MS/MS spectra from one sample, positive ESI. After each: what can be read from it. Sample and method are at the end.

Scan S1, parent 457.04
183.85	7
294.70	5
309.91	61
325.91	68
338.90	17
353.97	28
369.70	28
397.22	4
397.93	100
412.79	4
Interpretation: Likely inorganic or metal-containing ion. tR 1.5 min.

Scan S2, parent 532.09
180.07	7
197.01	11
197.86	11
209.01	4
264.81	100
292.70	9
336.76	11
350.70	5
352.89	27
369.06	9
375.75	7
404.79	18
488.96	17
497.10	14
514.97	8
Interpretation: Likely inorganic or metal-containing ion. tR 14.7 min.

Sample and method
Sample origin: Microcystis aeruginosa
Instrument: LCQ Classic
Data set: Microcystis aeruginosa
Repository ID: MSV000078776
